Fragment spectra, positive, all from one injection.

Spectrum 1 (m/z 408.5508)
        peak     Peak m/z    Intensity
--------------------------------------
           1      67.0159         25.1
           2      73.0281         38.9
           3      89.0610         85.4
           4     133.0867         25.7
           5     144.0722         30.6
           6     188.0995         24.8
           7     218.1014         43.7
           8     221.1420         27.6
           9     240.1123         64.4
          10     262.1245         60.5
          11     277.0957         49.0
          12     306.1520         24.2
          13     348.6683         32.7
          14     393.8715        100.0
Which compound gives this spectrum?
No confident formula. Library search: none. Observed at 11.5 min.

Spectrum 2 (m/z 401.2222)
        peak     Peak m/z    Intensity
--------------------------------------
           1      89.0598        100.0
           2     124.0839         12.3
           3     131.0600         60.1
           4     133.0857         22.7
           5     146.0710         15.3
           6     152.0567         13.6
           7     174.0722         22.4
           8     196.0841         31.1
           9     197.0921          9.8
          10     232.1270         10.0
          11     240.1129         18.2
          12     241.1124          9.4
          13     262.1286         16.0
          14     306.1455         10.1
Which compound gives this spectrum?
No confident formula. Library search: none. Observed at 11.6 min.

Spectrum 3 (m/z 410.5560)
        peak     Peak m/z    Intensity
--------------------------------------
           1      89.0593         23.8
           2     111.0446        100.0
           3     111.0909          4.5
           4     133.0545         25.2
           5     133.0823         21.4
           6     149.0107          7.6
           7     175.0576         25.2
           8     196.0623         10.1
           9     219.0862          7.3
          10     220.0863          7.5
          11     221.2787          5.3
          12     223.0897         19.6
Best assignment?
No confident formula. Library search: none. Observed at 11.6 min.

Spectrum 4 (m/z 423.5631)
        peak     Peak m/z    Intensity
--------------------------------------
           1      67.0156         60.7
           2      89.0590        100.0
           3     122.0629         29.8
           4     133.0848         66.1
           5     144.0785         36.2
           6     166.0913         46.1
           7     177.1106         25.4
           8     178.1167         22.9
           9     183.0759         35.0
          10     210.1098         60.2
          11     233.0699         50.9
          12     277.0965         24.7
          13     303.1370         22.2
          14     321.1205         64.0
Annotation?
No confident formula. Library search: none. Observed at 11.7 min.

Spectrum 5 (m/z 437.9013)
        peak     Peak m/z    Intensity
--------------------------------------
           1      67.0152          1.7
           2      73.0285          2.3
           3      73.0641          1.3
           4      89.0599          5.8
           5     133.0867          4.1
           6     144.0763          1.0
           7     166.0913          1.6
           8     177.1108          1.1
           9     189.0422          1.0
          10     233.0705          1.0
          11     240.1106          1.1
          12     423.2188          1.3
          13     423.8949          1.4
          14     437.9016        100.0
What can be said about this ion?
No confident formula. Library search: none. Observed at 11.7 min.

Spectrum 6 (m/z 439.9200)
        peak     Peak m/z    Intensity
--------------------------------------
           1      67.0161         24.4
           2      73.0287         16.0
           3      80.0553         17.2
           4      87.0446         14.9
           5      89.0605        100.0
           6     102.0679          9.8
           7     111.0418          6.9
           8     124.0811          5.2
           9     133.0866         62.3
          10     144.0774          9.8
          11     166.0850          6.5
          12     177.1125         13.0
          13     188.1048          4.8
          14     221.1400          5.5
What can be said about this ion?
No confident formula. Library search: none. Observed at 11.8 min.

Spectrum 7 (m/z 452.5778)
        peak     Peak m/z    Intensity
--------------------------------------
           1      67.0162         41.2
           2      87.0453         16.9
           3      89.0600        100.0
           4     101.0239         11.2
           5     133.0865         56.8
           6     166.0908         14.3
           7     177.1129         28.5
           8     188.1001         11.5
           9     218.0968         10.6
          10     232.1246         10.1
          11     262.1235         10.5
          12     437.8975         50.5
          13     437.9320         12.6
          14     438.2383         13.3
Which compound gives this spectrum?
No confident formula. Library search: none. Observed at 11.8 min.

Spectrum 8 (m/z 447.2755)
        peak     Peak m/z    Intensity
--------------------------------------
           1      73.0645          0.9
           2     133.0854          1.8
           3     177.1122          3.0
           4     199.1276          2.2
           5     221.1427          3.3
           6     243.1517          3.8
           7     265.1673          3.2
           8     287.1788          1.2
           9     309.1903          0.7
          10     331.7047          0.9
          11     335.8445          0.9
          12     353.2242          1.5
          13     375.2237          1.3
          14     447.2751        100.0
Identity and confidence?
No confident formula. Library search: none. Observed at 11.9 min.

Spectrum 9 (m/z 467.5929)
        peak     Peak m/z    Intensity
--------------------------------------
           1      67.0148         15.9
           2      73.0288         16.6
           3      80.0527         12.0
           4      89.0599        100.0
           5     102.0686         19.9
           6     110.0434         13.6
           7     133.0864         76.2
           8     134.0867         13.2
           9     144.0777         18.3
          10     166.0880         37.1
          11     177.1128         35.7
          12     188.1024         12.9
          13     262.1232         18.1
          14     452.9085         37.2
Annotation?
No confident formula. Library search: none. Observed at 11.9 min.

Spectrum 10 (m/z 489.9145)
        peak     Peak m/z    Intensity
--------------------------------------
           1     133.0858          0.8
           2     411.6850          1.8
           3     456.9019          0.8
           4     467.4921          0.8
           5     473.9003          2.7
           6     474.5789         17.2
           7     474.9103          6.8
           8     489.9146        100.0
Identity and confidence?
Likely inorganic or metal-containing ion. This scan alone may not settle the call. Estimated probability 0.74. Observed at 11.9 min.

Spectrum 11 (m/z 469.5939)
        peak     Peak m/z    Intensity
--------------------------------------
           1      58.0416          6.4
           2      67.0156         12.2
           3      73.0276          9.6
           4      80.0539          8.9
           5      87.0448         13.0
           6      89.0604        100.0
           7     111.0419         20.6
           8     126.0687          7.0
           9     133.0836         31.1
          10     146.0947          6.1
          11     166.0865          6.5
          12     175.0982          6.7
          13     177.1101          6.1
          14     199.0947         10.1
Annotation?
No confident formula. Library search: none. Observed at 12.0 min.

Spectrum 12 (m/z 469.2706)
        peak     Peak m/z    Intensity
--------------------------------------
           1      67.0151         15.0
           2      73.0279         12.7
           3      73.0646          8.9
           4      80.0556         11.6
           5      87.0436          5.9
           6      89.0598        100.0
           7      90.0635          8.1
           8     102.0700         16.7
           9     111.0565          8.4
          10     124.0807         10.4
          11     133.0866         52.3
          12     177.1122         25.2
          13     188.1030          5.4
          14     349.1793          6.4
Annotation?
No confident formula. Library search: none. Observed at 12.0 min.

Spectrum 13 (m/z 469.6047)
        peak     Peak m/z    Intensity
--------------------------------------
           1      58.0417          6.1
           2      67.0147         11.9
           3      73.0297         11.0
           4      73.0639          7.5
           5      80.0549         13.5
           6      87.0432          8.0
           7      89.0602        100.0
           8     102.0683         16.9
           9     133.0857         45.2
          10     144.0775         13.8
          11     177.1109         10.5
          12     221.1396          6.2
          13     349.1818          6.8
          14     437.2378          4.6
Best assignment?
No confident formula. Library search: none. Observed at 12.0 min.

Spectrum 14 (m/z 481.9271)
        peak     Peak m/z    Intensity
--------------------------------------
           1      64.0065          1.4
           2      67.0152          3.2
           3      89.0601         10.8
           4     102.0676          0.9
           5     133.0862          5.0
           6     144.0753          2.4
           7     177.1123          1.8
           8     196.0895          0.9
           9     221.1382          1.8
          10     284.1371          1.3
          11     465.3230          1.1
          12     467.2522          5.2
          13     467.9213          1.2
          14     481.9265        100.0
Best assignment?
No confident formula. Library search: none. Observed at 12.0 min.

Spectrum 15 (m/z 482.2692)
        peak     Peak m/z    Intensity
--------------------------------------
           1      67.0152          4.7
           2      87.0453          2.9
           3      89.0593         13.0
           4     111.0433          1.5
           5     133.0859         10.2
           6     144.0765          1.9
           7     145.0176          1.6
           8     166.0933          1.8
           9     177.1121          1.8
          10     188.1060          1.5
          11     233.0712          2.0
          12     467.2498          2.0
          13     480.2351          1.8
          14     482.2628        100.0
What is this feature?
No confident formula. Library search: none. Observed at 12.0 min.

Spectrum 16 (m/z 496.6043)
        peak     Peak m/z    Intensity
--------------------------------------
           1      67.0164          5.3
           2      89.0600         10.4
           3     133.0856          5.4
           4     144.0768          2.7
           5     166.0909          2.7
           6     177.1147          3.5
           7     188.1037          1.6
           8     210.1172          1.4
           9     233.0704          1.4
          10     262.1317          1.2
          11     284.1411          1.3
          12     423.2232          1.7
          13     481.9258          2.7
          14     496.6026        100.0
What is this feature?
No confident formula. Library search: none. Observed at 12.1 min.

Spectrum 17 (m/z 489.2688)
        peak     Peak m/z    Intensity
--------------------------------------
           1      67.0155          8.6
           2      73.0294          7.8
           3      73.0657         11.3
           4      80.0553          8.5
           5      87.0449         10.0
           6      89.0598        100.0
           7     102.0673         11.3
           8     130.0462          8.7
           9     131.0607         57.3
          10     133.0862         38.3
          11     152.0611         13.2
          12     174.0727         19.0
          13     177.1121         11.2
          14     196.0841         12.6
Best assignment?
No confident formula. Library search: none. Observed at 12.1 min.

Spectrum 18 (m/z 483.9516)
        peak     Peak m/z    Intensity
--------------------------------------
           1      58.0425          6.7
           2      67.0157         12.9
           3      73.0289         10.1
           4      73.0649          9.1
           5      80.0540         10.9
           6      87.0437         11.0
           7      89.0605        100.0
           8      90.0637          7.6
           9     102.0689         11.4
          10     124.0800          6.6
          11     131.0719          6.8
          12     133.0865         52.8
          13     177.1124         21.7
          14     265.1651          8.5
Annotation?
No confident formula. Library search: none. Observed at 12.1 min.

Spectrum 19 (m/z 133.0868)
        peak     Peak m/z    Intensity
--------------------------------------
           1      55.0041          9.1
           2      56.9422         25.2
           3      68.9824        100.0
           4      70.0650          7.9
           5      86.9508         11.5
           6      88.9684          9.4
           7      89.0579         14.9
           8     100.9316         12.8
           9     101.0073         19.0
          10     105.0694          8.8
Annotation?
Best ion formula, uncertain: C6H13O3+. This scan alone may not settle the call. Some main peaks are unassigned, so the spectrum may be mixed. Observed at 12.1 min.

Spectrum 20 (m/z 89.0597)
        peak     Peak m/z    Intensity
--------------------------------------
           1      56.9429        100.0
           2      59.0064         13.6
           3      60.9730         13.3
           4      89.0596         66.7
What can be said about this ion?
Best ion formula, uncertain: C4H9O2+. Some main peaks are unassigned, so the spectrum may be mixed. Observed at 12.1 min.

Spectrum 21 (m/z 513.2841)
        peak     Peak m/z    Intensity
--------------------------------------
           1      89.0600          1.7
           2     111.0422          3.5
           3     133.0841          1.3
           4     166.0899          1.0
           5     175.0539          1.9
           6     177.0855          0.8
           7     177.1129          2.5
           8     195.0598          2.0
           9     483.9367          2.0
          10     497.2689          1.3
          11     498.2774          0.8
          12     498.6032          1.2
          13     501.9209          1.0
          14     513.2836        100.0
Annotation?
No confident formula. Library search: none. Observed at 12.1 min.

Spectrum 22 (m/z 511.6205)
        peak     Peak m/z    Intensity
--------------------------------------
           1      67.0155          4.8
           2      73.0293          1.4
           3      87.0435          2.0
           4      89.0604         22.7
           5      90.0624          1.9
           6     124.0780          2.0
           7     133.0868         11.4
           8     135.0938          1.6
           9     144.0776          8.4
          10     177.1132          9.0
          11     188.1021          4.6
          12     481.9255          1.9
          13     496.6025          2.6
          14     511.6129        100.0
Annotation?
No confident formula. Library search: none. Observed at 12.2 min.

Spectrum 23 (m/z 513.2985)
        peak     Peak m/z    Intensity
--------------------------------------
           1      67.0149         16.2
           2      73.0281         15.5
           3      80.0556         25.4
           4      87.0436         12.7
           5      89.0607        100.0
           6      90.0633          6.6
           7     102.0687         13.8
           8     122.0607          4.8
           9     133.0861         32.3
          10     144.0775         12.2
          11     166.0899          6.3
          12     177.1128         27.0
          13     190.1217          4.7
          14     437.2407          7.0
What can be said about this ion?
No confident formula. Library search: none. Observed at 12.2 min.

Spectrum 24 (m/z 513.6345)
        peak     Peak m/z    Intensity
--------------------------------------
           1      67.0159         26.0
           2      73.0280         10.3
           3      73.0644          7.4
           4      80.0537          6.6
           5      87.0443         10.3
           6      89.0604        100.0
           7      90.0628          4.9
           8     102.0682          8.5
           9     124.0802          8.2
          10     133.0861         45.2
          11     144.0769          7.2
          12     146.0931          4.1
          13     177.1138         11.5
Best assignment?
No confident formula. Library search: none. Observed at 12.2 min.

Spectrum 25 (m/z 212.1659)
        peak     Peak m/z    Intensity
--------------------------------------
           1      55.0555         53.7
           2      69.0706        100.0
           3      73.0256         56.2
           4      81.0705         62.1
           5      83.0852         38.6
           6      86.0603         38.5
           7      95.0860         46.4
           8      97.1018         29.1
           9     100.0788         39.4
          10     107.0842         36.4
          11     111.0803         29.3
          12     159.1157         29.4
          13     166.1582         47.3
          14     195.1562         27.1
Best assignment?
C12H22NO2+; most likely C12H21NO2 as [M+H]+. No structure assigned. Estimated probability 0.80. Observed at 12.3 min.
Peak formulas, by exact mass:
  m/z 166.1582 C11H20N+ (CH2O2 lost)
  m/z 159.1157 C12H15+ (2 H2O + NH3 lost)
  m/z 111.0803 C7H11O+
  m/z 97.1018 C7H13+
  m/z 95.0860 C7H11+
  m/z 86.0603 C4H8NO+
  m/z 83.0852 C6H11+
  m/z 81.0705 C6H9+
  m/z 69.0706 C5H9+

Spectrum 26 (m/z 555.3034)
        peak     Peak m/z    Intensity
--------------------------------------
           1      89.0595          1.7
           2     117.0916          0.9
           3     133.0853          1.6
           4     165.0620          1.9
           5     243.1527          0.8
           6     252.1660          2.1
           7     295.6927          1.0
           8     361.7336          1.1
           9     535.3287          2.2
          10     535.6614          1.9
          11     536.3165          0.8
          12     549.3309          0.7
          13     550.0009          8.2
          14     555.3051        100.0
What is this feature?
No confident formula. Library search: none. Observed at 12.4 min.

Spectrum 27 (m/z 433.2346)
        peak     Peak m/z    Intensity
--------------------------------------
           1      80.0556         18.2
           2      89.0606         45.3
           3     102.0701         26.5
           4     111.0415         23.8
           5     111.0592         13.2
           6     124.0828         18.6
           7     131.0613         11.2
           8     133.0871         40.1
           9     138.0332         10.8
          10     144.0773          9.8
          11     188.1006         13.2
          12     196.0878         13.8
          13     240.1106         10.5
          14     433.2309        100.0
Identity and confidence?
No confident formula. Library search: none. Observed at 12.5 min.

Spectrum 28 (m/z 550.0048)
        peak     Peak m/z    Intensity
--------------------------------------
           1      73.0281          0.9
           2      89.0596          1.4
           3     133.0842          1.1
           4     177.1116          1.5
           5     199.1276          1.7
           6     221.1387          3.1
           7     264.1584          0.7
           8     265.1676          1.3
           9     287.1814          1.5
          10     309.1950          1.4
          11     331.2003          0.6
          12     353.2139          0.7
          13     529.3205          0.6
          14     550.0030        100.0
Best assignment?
No confident formula. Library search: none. Observed at 12.5 min.

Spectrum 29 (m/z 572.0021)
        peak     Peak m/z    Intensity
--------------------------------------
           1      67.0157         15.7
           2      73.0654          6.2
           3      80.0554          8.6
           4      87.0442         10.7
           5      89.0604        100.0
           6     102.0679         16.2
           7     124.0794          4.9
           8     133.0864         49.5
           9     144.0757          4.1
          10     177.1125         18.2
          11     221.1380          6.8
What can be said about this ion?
No confident formula. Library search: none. Observed at 12.5 min.

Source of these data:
Source: Mus musculus
MS platform: 6545 Q-TOF LC/MS
Health: healthy
Extract: chloroform-methanol-water (1:3:1)
Latitude and longitude as deposited: 40.00 N, 83.02 W
Treatment: untreated
Material: bronchoalveolar lavage fluid
Study: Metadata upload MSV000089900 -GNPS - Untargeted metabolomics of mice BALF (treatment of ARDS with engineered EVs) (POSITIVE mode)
